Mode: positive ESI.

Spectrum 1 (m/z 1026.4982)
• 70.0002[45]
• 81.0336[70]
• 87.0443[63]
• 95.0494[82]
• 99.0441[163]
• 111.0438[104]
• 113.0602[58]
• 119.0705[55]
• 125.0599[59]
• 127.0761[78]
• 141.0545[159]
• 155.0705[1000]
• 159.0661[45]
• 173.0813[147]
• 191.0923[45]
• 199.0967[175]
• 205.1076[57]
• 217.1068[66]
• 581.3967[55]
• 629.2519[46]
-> By mass alone: 173.0813 C8H13O4+, 155.0705 C8H11O3+, 141.0545 C7H9O3+, 125.0599 C7H9O2+, 119.0705 C5H11O3+, 113.0602 C6H9O2+, 111.0438 C6H7O2+, 99.0441 C5H7O2+, 95.0494 C6H7O+, 87.0443 C4H7O2+, 81.0336 C5H5O+. Observed at 5.7 min.

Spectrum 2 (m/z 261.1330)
• 59.0496[1000] "C3H7O+"
• 67.0548[60] "C5H7+"
• 71.0495[56] "C4H7O+"
• 81.0335[97] "C5H5O+"
• 84.9598[290]
• 85.0286[76] "C4H5O2+"
• 87.0439[62] "C4H7O2+"
• 95.0488[47] "C6H7O+"
• 97.0289[59] "C5H5O2+"
• 103.0753[405] "C5H11O2+"
• 105.0708[47] "C8H9+"
• 109.0286[244] "C6H5O2+"
• 111.0439[67] "C6H7O2+"
• 113.0599[106] "C6H9O2+"
• 123.0442[56] "C7H7O2+"
• 127.0394[193] "C6H7O3+"
• 141.0547[383] "C7H9O3+"
• 185.0811[306] "C9H13O4+ (loss of C3H8O2)"
• 218.2157[47]
• 256.8818[71]
• 261.1334[224] "C12H21O6+ (precursor)"
-> Best ion formula, uncertain: C12H21O6+. Confidence 0.72. Observed at 5.8 min.

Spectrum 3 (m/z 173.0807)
• 53.0392[185] "C4H5+"
• 59.0496[173] "C3H7O+"
• 67.0546[84] "C5H7+"
• 71.0494[349] "C4H7O+"
• 75.0443[218] "C3H7O2+ (loss of C5H6O2)"
• 81.0337[980] "C5H5O+ (loss of C3H8O3)"
• 83.0129[134] "C4H3O2+ (loss of C4H10O2)"
• 85.0648[312] "C5H9O+ (loss of C3H4O3)"
• 87.0443[166] "C4H7O2+ (loss of C4H6O2)"
• 90.9033[417]
• 95.0492[866] "C6H7O+ (loss of C2H6O3)"
• 97.0285[324] "C5H5O2+ (loss of C3H8O2)"
• 97.0649[136] "C6H9O+ (loss of C2H4O3)"
• 98.0364[165]
• 99.0441[400] "C5H7O2+ (loss of C3H6O2)"
• 109.0285[239] "C6H5O2+ (loss of C2H8O2)"
• 111.0440[297] "C6H7O2+ (loss of C2H6O2)"
• 113.0598[891] "C6H9O2+ (loss of C2H4O2)"
• 115.0391[207] "C5H7O3+ (loss of C3H6O)"
• 122.0193[101]
• 127.0754[562] "C7H11O2+ (loss of CH2O2)"
• 131.9299[369]
• 141.0547[420] "C7H9O3+ (loss of CH4O)"
• 149.9405[1000]
• 150.0143[209]
• 155.0706[98] "C8H11O3+ (loss of H2O)"
• 167.9510[107]
• 173.0809[375] "C8H13O4+ (precursor)"
-> Ion formula C8H13O4+; adduct and structure open. Confidence 1.00. Observed at 5.7 min.

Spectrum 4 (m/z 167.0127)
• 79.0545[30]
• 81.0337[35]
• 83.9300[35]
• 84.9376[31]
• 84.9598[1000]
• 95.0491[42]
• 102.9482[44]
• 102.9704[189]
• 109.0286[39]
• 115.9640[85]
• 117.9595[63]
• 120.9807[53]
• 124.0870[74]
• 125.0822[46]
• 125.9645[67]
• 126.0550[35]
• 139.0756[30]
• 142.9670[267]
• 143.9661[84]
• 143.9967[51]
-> Reads as inorganic or metal-containing ion. Confidence 0.80. Observed at 5.6 min.

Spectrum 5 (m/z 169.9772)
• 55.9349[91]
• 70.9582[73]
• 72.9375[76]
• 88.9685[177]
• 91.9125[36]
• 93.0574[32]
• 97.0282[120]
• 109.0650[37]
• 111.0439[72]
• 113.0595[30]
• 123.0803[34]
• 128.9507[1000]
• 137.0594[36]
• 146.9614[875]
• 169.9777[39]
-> Likely iron adduct ion: FeC4H6N2O2+. Confidence 0.77. Observed at 5.7 min.

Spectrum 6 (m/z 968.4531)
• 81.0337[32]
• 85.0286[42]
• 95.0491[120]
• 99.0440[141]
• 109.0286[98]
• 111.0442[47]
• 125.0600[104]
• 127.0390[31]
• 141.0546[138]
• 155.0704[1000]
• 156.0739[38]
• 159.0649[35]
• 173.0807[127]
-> By mass alone: 173.0807 C8H13O4+, 155.0704 C8H11O3+, 141.0546 C7H9O3+, 125.0600 C7H9O2+, 109.0286 C6H5O2+, 99.0440 C5H7O2+, 95.0491 C6H7O+. Observed at 5.7 min.

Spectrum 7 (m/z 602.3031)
• 81.0339[98] "C5H5O+"
• 85.0288[32]
• 95.0493[123] "C6H7O+"
• 97.0285[44] "C5H5O2+"
• 99.0441[232] "C5H7O2+"
• 111.0440[60] "C6H7O2+"
• 125.0597[48] "C7H9O2+"
• 127.0752[45] "C7H11O2+"
• 141.0548[146] "C7H9O3+"
• 155.0704[1000] "C8H11O3+"
• 159.0651[30]
• 173.0812[136] "C8H13O4+"
• 205.1072[33]
-> Likely formula C25H44O15 ([M+NH4]+, ion C25H48NO15+). Confidence 0.89. Observed at 5.7 min.

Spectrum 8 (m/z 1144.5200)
• 81.0338[34]
• 85.0285[36]
• 87.0439[38]
• 91.9101[35]
• 95.0491[104] "C6H7O+"
• 99.0441[146] "C5H7O2+"
• 111.0438[57] "C6H7O2+"
• 113.0597[41] "C6H9O2+"
• 125.0598[59] "C7H9O2+"
• 127.0754[47] "C7H11O2+"
• 141.0545[162] "C7H9O3+"
• 155.0703[1000] "C8H11O3+"
• 156.0731[43]
• 159.0654[36]
• 173.0807[94] "C8H13O4+"
• 199.0960[30]
• 205.1074[41] "C9H17O5+"
• 401.1930[33]
• 816.2624[32]
-> Best ion formula, uncertain: C54H82NO25+. This ion alone may not settle the call. Confidence 0.63. Observed at 5.7 min.

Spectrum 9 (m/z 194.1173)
• 58.0656[183] "C3H8N+"
• 71.9521[57]
• 107.0490[40] "C7H7O+ (loss of C4H9NO)"
• 111.9684[102]
• 129.9790[70]
• 130.9885[20]
• 135.0441[619] "C8H7O2+ (loss of C3H9N)"
• 135.1166[19]
• 148.9769[47]
• 194.1174[1000] "C11H16NO2+ (precursor)"
-> Tentatively (4-carboxyphenyl)methyl-trimethylazanium, C[N+](C)(C)Cc1ccc(C(=O)O)cc1 (C11H16NO2, [M]+). Confidence 0.51. Observed at 5.7 min.
Candidates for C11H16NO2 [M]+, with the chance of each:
(4-carboxyphenyl)methyl-trimethylazanium, C[N+](C)(C)Cc1ccc(C(=O)O)cc1 0.51
other 0.49

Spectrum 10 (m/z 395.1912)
• 75.0444[67] "C3H7O2+"
• 85.0287[33]
• 87.0444[41] "C4H7O2+"
• 95.0492[198] "C6H7O+"
• 99.0443[289] "C5H7O2+"
• 111.0441[37]
• 125.0599[184] "C7H9O2+"
• 127.0753[42] "C7H11O2+"
• 140.8524[39]
• 141.0547[45] "C7H9O3+"
• 155.0705[1000] "C8H11O3+"
• 173.0808[60] "C8H13O4+"
• 185.8554[35]
-> Likely formula C17H30O10 ([M+H]+, ion C17H31O10+). Confidence 0.79. Observed at 5.8 min.
Candidates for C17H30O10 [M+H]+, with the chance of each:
COCC1OC(OC2C3COC(O3)C(OC)C2OC)C(OC)C(OC)C1O (in silico) 0.10
COCC1OC(OC2C3COC(O3)C(O)C2OC)C(OC)C(OC)C1OC (in silico) 0.03
COCC1OC(OC2C=C(OC)C(O)OC2CO)C(OC)C(OC)C1OC 0.03
COCC1OC(OC2C3COC(O3)C(OC)C2OC)C(O)C(OC)C1OC (in silico) 0.03
other 0.81

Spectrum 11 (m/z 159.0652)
• 53.0391[84] "C4H5+"
• 55.0183[93] "C3H3O+"
• 55.9349[45]
• 57.0340[175] "C3H5O+"
• 61.0288[93] "C2H5O2+ (loss of C5H6O2)"
• 69.0338[408] "C4H5O+ (loss of C3H6O3)"
• 71.0495[168] "C4H7O+ (loss of C3H4O3)"
• 72.9374[119]
• 75.0444[118] "C3H7O2+ (loss of C4H4O2)"
• 76.9332[302]
• 81.0337[319] "C5H5O+ (loss of C2H6O3)"
• 83.0493[93] "C5H7O+ (loss of C2H4O3)"
• 85.0284[297] "C4H5O2+ (loss of C3H6O2)"
• 85.0650[76] "C5H9O+ (loss of C2H2O3)"
• 87.0441[86] "C4H7O2+ (loss of C3H4O2)"
• 94.9436[44]
• 97.0284[192] "C5H5O2+ (loss of C2H6O2)"
• 99.0441[396] "C5H7O2+ (loss of C2H4O2)"
• 102.0914[171]
• 109.0282[215] "C6H5O2+ (loss of CH6O2)"
• 113.0596[135] "C6H9O2+ (loss of CH2O2)"
• 113.9639[174]
• 117.9595[1000]
• 127.0392[193] "C6H7O3+ (loss of CH4O)"
• 131.0491[128]
• 131.9746[176]
• 135.9700[312]
• 159.0652[336] "C7H11O4+ (precursor)"
-> Likely formula C7H10O4 ([M+H]+, ion C7H11O4+). Confidence 0.75. Observed at 5.7 min.

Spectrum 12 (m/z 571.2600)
• 81.0339[41] "C5H5O+"
• 85.0285[33]
• 95.0491[187] "C6H7O+"
• 99.0441[260] "C5H7O2+"
• 109.0285[38]
• 109.1200[37]
• 111.0443[36]
• 121.1026[33]
• 125.0599[113] "C7H9O2+"
• 127.0753[49] "C7H11O2+"
• 141.0546[172] "C7H9O3+"
• 155.0704[1000] "C8H11O3+"
• 156.0735[35]
• 340.8875[36]
• 466.2104[34]
• 515.8267[32]
-> Likely formula C24H42O15 ([M+H]+, ion C24H43O15+). Confidence 0.74. Observed at 5.7 min.
Candidates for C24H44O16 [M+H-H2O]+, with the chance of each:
COCC1OC(OC2C(COC)OC(OC3C(COC)OC(O)C(OC)C3O)C(OC)C2O)C(OC)C(O)C1O 0.14
COCC1OC(OC2C(COC)OC(OC3C(COC)OC(O)C(O)C3OC)C(O)C2OC)C(O)C(OC)C1O 0.06
COC1C(O)OC(CO)C(OC2OC(CO)C(OC3OC(CO)C(O)C(OC)C3OC)C(OC)C2OC)C1OC 0.04
other 0.76

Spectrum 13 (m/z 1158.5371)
• 81.0337[87] "C5H5O+"
• 95.0494[115] "C6H7O+"
• 99.0442[158] "C5H7O2+"
• 111.0444[43] "C6H7O2+"
• 113.0597[31]
• 125.0596[53] "C7H9O2+"
• 141.0546[164] "C7H9O3+"
• 155.0703[1000] "C8H11O3+"
• 156.0744[39]
• 173.0810[114] "C8H13O4+"
• 191.0911[45] "C8H15O5+"
-> Best ion formula, uncertain: C48H88NO30+. This ion alone may not settle the call. Confidence 0.77. Observed at 5.8 min.

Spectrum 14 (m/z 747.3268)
• 79.9485[55]
• 95.0492[202] "C6H7O+"
• 99.0443[138] "C5H7O2+"
• 111.0445[84] "C6H7O2+"
• 117.9518[71]
• 141.0548[130] "C7H9O3+"
• 155.0703[1000] "C8H11O3+"
• 184.8785[66]
• 236.9527[60]
• 237.0192[62]
• 424.9813[60]
• 485.0587[62]
• 519.2120[75]
-> Best ion formula, uncertain: C31H55O20+. This ion alone may not settle the call. Confidence 0.70. Observed at 5.8 min.

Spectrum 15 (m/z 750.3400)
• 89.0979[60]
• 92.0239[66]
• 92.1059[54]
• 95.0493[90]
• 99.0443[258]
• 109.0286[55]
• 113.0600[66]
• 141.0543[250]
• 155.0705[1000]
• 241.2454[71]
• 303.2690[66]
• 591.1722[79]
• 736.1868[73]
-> By mass alone: 155.0705 C8H11O3+, 141.0543 C7H9O3+, 113.0600 C6H9O2+, 109.0286 C6H5O2+, 99.0443 C5H7O2+, 95.0493 C6H7O+, 92.0239 C4H2N3+. Candidate ion formulas, none certain: C46H49NNaO7+ 0.14; C31H52N5O16+ 0.08. Observed at 5.7 min.

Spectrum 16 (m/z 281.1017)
• 57.0705[41] "C4H9+"
• 67.0544[48] "C5H7+"
• 81.0337[117] "C5H5O+"
• 95.0495[38]
• 95.0853[38]
• 109.0286[130] "C6H5O2+"
• 111.0442[57] "C6H7O2+"
• 113.0600[37]
• 123.0438[46] "C7H7O2+"
• 124.0518[34]
• 133.0648[1000] "C9H9O+"
• 136.1203[32]
• 137.0599[32]
• 139.0390[436] "C7H7O3+"
• 141.0548[131] "C7H9O3+"
• 151.0756[54] "C9H11O2+"
• 177.0537[35]
• 203.0703[32]
• 249.0758[38]
• 281.1016[168] "C14H17O6+ (precursor)"
-> Best ion formula, uncertain: C14H17O6+. This ion alone may not settle the call. Confidence 0.64. Observed at 5.8 min.

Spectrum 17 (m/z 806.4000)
• 81.0340[180] "C5H5O+"
• 86.0428[55]
• 95.0490[193] "C6H7O+"
• 97.0648[76] "C6H9O+"
• 99.0438[118] "C5H7O2+"
• 123.0270[52]
• 125.0592[50] "C7H9O2+"
• 127.0751[117] "C7H11O2+"
• 141.0553[96] "C7H9O3+"
• 155.0706[1000] "C8H11O3+"
• 173.0812[118] "C8H13O4+"
• 205.1082[82]
• 457.1419[66]
-> Best ion formula, uncertain: C34H64NO20+. This ion alone may not settle the call. Confidence 0.77. Observed at 5.7 min.

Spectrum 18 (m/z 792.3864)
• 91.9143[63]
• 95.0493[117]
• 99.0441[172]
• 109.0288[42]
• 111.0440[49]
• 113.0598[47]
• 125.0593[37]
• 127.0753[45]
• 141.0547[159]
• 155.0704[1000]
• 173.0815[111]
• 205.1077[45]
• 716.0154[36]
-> By mass alone: 155.0704 C8H11O3+, 141.0547 C7H9O3+, 99.0441 C5H7O2+, 95.0493 C6H7O+. Observed at 5.8 min.

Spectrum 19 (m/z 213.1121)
• 59.0496[78] "C3H7O+"
• 67.0547[60] "C5H7+"
• 73.0651[932] "C4H9O+"
• 81.0337[119] "C5H5O+"
• 88.0760[59]
• 93.0701[32]
• 95.0491[83] "C6H7O+"
• 97.0648[201] "C6H9O+"
• 109.0285[250] "C6H5O2+"
• 113.0594[34]
• 124.0521[174] "C7H8O2+•"
• 125.0595[78] "C7H9O2+ (loss of C4H8O2)"
• 131.9298[68]
• 139.0390[605] "C7H7O3+ (loss of C4H10O)"
• 140.0467[30]
• 141.0009[34]
• 141.0546[1000] "C7H9O3+ (loss of C4H8O)"
• 149.9404[256]
• 213.1122[896] "C11H17O4+ (precursor)"
-> Likely formula C11H16O4 ([M+H]+, ion C11H17O4+). Confidence 0.85. Observed at 5.7 min.

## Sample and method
MS platform: Q Exactive
Sample metadata: run type: blank
Study: SEED - Saliva Dataset
Tags: saliva, human, SEED
